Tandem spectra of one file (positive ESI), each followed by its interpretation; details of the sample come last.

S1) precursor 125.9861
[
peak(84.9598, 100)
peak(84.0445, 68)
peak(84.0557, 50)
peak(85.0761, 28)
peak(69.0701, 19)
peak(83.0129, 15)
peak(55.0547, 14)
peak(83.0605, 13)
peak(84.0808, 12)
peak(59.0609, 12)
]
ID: Formula: undetermined. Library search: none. Retention time: 7.4 min.

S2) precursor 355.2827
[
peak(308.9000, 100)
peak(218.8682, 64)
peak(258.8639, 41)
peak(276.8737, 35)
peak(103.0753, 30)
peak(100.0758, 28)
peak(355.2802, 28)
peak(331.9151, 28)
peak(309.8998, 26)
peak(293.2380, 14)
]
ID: Best ion formula, uncertain: C21H39O4+. This scan alone may not settle the call. Much of the strong signal is not assigned to this ion. Retention time: 7.4 min.

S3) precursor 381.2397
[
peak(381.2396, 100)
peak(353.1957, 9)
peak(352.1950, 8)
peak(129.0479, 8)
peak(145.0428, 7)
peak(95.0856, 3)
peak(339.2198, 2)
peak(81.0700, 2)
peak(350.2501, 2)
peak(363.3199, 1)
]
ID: Small ions: 95.0856 C7H11+, 81.0700 C6H9+. Formula: undetermined. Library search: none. Retention time: 7.4 min.

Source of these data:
Sample origin: Mus musculus
Acquired on: Q Exactive
Material: serum
Method: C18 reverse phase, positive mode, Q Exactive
Extract: methanol-water (4:1)
Treatment: sleep deprivation
Strain: C57BL/6N
Title: ONR Primary - plasma
Keywords: sleep, GNPS, plasma, metabolomics
MassIVE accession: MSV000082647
